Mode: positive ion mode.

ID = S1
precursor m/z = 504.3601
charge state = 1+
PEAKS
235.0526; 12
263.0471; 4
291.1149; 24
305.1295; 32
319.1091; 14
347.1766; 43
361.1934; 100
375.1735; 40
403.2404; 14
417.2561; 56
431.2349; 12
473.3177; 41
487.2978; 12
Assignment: Losses from the precursor: CH5N to 473.3177. Ranked ion formulas (unconfirmed): C30H51NO3P+ (68% of fragment height). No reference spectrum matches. Elutes at 7.3 min.

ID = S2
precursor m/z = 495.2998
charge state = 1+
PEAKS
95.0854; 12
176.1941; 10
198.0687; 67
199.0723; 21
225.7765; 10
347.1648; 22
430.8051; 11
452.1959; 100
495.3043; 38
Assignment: Ion formula probably C29H45NaO3P+. This ion alone may not settle the call. Elutes at 7.3 min.

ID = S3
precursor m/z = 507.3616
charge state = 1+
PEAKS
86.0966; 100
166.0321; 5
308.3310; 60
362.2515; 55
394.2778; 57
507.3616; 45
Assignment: Fragments with one fitting formula: 86.0966 C5H12N+. Ranked ion formulas (unconfirmed): C29H51N2O3S+ (100% of fragment height). The first would be C29H50N2O3S as [M+H]+. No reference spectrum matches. Elutes at 7.4 min.

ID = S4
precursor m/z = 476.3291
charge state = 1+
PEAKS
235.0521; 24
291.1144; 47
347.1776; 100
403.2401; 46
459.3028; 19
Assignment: Losses from the precursor: NH3 to 459.3028. [M+NH4]+ of C28H43O3P; best candidate, uncertain: bis(2,4-ditert-butylphenyl) hydrogen phosphite, CC(C)(C)c1ccc(OP(O)Oc2ccc(C(C)(C)C)cc2C(C)(C)C)c(C(C)(C)C)c1. Class: Benzene and substituted derivatives. Estimated probability 0.57. Elutes at 7.4 min.
Ranked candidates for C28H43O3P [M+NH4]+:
bis(2,4-ditert-butylphenyl) hydrogen phosphite, CC(C)(C)c1ccc(OP(O)Oc2ccc(C(C)(C)C)cc2C(C)(C)C)c(C(C)(C)C)c1: 57%
other: 43%

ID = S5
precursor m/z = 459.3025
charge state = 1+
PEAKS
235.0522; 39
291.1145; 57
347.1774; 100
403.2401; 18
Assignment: Losses from the precursor: C4H8 to 403.2401. Fragment formulas: 347.1774 C20H28O3P+, 291.1145 C16H20O3P+, 235.0522 C12H12O3P+. C28H44O3P+; most likely C28H43O3P as [M+H]+. No structure assigned. Class: Benzene and substituted derivatives. Estimated probability 0.90. Elutes at 7.4 min.
Ranked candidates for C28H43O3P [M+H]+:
bis(2,4-ditert-butylphenyl) hydrogen phosphite, CC(C)(C)c1ccc(OP(O)Oc2ccc(C(C)(C)C)cc2C(C)(C)C)c(C(C)(C)C)c1: 49%
bis(3,5-ditert-butylphenyl) hydrogen phosphite, CC(C)(C)c1cc(OP(O)Oc2cc(C(C)(C)C)cc(C(C)(C)C)c2)cc(C(C)(C)C)c1: 3%
bis(3,4-ditert-butylphenyl) hydrogen phosphite, CC(C)(C)c1ccc(OP(O)Oc2ccc(C(C)(C)C)c(C(C)(C)C)c2)cc1C(C)(C)C: 3%
other: 45%

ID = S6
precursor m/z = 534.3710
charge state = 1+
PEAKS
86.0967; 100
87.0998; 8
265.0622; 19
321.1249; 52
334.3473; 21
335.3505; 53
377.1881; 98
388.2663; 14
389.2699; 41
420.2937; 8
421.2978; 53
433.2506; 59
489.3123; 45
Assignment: Losses from the precursor: C2H7N to 489.3123. Fragments with one fitting formula: 86.0967 C5H12N+. Ranked ion formulas (unconfirmed): C31H53NO4P+ (76% of fragment height). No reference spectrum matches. Elutes at 7.4 min.

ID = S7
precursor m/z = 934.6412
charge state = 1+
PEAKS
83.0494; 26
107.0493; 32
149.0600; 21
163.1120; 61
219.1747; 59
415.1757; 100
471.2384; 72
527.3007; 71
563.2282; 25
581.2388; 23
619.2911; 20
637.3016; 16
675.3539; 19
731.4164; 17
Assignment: Main product ions: 527.3007 C31H43O7+, 471.2384 C27H35O7+, 415.1757 C23H27O7+. [M+NH4]+ of C56H84O10, probably CC(C)(C)c1cc(CCC(=O)OCC(CO)(COC(=O)CCc2cc(C(C)(C)C)c(O)c(C(C)(C)C)c2)COC(=O)CCc2cc(C(C)(C)C)c(O)c(C(C)(C)C)c2)cc(C(C)(C)C)c1O. Class: Benzene and substituted derivatives. Estimated probability 0.75. Elutes at 7.5 min.
Ranked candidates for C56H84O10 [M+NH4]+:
CC(C)(C)c1cc(CCC(=O)OCC(CO)(COC(=O)CCc2cc(C(C)(C)C)c(O)c(C(C)(C)C)c2)COC(=O)CCc2cc(C(C)(C)C)c(O)c(C(C)(C)C)c2)cc(C(C)(C)C)c1O: 75%
other: 25%

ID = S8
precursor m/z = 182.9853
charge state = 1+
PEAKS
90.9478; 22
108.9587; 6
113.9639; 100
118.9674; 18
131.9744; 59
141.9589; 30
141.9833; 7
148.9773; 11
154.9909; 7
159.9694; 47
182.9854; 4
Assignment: Likely inorganic or metal-containing ion. Estimated probability 0.80. Elutes at 7.5 min.

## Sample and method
Organism: Homo sapiens
MS platform: Q Exactive
Sample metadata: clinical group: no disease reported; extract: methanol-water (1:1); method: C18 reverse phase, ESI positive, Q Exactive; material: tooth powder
Project: phase2 1000 teeth
MassIVE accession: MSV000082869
